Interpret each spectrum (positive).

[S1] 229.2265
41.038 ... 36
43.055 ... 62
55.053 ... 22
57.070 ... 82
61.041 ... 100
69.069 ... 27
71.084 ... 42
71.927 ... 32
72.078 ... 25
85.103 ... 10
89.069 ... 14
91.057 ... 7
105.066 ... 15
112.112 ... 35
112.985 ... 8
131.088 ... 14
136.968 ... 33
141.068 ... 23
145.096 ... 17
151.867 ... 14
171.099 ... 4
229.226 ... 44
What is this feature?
Tentative composition C13H29N2O+. The call may need more than this one scan.

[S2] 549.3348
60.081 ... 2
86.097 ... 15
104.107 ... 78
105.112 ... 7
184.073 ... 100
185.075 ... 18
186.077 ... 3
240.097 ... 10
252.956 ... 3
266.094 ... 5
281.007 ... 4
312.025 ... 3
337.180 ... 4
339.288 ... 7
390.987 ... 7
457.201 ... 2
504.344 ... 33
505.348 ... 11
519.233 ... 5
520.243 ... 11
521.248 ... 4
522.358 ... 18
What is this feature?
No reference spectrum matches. No confident formula. Low-mass fragments fit 104.107 C5H14NO+, 86.097 C5H12N+. Commonly read as 104.107 (choline), though other structures fit.

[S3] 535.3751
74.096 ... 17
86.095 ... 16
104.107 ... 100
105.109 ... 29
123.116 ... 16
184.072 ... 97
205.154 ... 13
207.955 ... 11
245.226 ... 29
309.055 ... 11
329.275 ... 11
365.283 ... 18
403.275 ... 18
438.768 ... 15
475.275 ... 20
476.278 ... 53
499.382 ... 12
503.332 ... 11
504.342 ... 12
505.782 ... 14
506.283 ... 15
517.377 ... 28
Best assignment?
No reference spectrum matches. No confident formula. Low-mass fragments fit 104.107 C5H14NO+, 86.095 C5H12N+, 74.096 C4H12N+. Commonly read as 104.107 (choline), though other structures fit.

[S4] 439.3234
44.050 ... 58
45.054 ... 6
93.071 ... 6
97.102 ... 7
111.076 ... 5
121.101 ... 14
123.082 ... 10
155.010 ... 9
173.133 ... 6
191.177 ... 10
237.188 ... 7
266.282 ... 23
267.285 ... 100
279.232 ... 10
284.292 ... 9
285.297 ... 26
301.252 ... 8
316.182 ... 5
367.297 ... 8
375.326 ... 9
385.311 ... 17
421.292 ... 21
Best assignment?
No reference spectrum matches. No confident formula. Low-mass fragments fit 173.133 C13H17+, 121.101 C9H13+, 97.102 C7H13+, 93.071 C7H9+, 44.050 C2H6N+.

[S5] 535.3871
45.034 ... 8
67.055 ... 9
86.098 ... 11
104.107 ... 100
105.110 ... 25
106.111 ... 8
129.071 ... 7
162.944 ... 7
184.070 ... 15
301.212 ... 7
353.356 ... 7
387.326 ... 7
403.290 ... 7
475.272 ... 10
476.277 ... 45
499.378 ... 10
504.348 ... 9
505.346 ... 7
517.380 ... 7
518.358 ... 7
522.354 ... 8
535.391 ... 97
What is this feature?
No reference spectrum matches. No confident formula. Low-mass fragments fit 129.071 C10H9+, 104.107 C5H14NO+, 45.034 C2H5O+. Commonly read as 104.107 (choline), though other structures fit.

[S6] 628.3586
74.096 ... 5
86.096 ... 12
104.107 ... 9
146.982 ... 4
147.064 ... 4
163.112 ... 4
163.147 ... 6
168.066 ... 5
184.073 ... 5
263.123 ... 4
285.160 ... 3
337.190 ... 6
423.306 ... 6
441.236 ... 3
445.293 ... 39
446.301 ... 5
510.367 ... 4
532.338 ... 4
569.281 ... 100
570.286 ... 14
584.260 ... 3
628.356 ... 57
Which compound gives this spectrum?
Probably PC 22:2;O, C30H56NO9P, as [M+Na]+. A better scan would help confirm this. Confidence 0.79.
Fragment ions: 628.356: precursor; 569.281: C27H47NaO9P+ (C3H9N lost); 423.306: C23H44NaO5+; 168.066: C8H10NO3+; 163.147: C12H19+; 147.064: C6H11O4+; 146.982: C2H5NaO4P+; 104.107: C5H14NO+; 86.096: C5H12N+; 74.096: C4H12N+

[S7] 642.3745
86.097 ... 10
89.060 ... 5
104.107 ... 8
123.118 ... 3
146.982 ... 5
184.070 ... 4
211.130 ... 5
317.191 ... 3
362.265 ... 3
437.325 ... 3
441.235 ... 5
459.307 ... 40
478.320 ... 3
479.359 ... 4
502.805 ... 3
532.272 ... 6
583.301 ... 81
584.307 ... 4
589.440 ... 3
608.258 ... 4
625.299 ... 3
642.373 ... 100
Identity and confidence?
Tentative composition C31H58NNaO9P+.
Fragment ions: 642.373: precursor; 583.301: C28H49NaO9P+ (C3H9N lost); 362.265: C20H37NNaO3+; 211.130: C10H20NaO3+; 146.982: C2H5NaO4P+; 104.107: C5H14NO+; 86.097: C5H12N+

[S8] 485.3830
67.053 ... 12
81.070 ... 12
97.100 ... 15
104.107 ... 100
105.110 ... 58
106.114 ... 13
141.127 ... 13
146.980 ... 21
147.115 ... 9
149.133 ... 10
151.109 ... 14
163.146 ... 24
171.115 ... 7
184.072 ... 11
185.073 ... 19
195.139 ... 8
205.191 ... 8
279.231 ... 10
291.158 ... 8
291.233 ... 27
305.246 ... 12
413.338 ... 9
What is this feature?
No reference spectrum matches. No confident formula. Low-mass fragments fit 149.133 C11H17+, 104.107 C5H14NO+, 97.100 C7H13+, 81.070 C6H9+. Commonly read as 104.107 (choline), though other structures fit.

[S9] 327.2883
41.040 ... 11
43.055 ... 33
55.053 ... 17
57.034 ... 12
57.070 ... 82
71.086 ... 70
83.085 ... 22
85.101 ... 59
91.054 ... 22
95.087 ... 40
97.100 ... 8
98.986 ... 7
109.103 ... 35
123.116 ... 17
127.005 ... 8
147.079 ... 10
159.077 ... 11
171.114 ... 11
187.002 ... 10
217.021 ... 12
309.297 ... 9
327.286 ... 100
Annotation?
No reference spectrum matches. Tentative formulas, best first: C20H39O3+, score 0.57. If C20H39O3+: assigned ions: 123.116 C9H15+, 97.100 C7H13+, 91.054 C7H7+, 85.101 C6H13+, 83.085 C6H11+, 71.086 C5H11+, 57.070 C4H9+, 57.034 C3H5O+, 55.053 C4H7+, 43.055 C3H7+.

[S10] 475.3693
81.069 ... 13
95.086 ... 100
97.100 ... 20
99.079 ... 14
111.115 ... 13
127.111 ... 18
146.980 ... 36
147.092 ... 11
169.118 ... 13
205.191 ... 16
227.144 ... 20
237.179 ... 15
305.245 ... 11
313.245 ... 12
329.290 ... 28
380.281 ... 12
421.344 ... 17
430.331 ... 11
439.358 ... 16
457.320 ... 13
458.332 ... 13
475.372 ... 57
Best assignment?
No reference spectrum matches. No confident formula. Low-mass fragments fit 95.086 C7H11+.

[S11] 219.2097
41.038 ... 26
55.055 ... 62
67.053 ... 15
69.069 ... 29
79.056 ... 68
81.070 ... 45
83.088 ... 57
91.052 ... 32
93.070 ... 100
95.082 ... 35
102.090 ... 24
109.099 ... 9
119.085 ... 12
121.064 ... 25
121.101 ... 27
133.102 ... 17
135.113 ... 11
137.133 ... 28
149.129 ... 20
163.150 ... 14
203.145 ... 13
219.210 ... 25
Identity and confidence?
Tentative composition C16H27+.

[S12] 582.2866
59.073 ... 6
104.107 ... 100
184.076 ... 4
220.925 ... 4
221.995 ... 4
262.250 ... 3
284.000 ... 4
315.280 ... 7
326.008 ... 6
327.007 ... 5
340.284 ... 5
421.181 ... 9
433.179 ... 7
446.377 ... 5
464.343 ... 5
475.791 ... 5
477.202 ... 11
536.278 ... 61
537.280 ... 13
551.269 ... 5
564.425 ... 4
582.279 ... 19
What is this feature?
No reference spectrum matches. No confident formula. Mass differences fit CH2O2 to 536.278. Low-mass fragments fit 104.107 C5H14NO+. Commonly read as 104.107 (choline), though other structures fit.

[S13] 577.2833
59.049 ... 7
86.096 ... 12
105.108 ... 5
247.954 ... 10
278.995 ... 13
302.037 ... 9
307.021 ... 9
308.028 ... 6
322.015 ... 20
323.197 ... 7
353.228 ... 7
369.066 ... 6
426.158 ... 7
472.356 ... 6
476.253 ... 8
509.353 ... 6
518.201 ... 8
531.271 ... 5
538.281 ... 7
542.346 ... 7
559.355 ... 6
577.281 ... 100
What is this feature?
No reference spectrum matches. No confident formula. Low-mass fragments fit 86.096 C5H12N+, 59.049 C3H7O+. Commonly read as 86.096 (leucine or isoleucine immonium), though other structures fit.

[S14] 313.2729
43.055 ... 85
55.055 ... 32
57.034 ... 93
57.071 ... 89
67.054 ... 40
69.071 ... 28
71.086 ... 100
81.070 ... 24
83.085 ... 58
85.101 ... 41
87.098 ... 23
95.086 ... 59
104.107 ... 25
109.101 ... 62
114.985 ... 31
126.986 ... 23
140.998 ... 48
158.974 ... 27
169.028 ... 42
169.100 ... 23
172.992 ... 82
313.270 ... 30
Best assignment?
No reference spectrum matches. No confident formula. Low-mass fragments fit 109.101 C8H13+, 104.107 C5H14NO+, 95.086 C7H11+, 85.101 C6H13+, 83.085 C6H11+, 81.070 C6H9+, 71.086 C5H11+, 69.071 C5H9+, 67.054 C5H7+, 57.071 C4H9+, 57.034 C3H5O+, 43.055 C3H7+. Commonly read as 104.107 (choline), though other structures fit.

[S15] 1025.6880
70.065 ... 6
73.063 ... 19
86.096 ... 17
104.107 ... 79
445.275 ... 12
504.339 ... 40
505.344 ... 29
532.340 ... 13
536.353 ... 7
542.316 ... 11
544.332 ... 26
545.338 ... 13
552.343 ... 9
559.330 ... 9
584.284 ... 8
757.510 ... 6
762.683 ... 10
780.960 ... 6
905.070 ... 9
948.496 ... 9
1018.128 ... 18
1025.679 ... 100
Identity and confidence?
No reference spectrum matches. No confident formula. Low-mass fragments fit 104.107 C5H14NO+, 86.096 C5H12N+, 70.065 C4H8N+. Commonly read as 104.107 (choline), 86.096 (leucine or isoleucine immonium), though other structures fit.

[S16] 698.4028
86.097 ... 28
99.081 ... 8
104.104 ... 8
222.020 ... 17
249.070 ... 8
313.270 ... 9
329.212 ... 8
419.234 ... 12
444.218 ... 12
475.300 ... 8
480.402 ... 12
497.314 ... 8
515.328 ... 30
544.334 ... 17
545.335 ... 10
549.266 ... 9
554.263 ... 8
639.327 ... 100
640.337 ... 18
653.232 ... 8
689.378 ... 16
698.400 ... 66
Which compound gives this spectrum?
Tentatively the lipid PC 26:3;O2 (C34H62NO10P, [M+Na]+). Confidence 0.54.
Fragment ions: 698.400: precursor; 640.337: C31H54NaO10P+•; 639.327: C31H53NaO10P+ (C3H9N lost); 544.334: C26H52NNaO7P+; 497.314: C31H46O3P+; 419.234: C22H37NaO4P+; 329.212: C21H29O3+; 99.081: C6H11O+; 86.097: C5H12N+

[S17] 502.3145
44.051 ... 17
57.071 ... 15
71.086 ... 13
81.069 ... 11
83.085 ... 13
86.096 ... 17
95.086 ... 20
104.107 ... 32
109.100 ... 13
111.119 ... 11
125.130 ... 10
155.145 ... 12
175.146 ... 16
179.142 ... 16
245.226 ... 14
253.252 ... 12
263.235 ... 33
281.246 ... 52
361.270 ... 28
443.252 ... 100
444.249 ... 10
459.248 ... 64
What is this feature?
Tentative composition C29H44NO6+. The call may need more than this one scan.

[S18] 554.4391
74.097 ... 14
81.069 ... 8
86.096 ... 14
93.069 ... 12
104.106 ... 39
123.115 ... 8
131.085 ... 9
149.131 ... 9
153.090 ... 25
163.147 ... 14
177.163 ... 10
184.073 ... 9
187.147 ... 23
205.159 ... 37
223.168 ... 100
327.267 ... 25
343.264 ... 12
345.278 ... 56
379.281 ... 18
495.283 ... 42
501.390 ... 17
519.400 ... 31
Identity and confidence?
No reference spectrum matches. No confident formula. Mass differences fit H2O + NH3 to 519.400. Low-mass fragments fit 131.085 C10H11+, 104.106 C5H14NO+, 86.096 C5H12N+, 74.097 C4H12N+. Commonly read as 104.106 (choline), though other structures fit.

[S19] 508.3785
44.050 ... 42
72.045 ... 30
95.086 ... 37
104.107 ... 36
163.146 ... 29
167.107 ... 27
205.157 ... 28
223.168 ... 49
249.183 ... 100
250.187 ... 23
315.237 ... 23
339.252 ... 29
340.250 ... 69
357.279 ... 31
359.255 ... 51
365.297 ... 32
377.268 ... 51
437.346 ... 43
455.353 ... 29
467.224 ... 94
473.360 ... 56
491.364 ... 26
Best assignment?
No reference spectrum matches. No confident formula. Low-mass fragments fit 104.107 C5H14NO+, 95.086 C7H11+, 72.045 C3H6NO+, 44.050 C2H6N+. Commonly read as 104.107 (choline), though other structures fit.

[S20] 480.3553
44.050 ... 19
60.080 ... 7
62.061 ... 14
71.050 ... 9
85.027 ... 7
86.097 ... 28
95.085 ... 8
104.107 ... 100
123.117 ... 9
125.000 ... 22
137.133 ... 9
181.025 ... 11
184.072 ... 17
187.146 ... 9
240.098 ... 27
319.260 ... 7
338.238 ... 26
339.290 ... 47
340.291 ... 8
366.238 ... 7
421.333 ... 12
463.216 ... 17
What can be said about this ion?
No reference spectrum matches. No confident formula. Low-mass fragments fit 137.133 C10H17+, 123.117 C9H15+, 104.107 C5H14NO+, 86.097 C5H12N+, 62.061 C2H8NO+, 60.080 C3H10N+, 44.050 C2H6N+. Commonly read as 104.107 (choline), though other structures fit.

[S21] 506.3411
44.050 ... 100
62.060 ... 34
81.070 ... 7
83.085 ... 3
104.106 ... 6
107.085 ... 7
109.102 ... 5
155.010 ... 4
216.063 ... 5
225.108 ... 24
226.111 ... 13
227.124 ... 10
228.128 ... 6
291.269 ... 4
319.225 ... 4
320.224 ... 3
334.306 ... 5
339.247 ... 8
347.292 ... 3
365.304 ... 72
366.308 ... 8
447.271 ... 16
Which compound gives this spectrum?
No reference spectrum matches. No confident formula. Low-mass fragments fit 109.102 C8H13+, 107.085 C8H11+, 104.106 C5H14NO+, 81.070 C6H9+, 62.060 C2H8NO+, 44.050 C2H6N+.

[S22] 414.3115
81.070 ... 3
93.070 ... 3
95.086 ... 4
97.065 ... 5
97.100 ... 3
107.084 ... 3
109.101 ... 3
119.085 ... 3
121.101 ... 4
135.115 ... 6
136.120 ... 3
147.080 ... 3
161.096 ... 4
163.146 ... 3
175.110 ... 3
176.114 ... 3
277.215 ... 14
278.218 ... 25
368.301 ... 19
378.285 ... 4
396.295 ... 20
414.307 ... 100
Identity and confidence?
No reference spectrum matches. No confident formula. Low-mass fragments fit 121.101 C9H13+, 109.101 C8H13+, 97.100 C7H13+, 95.086 C7H11+, 93.070 C7H9+, 81.070 C6H9+.

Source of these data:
Species: Homo sapiens
Instrument: 6545 Q-TOF LC/MS
Dataset: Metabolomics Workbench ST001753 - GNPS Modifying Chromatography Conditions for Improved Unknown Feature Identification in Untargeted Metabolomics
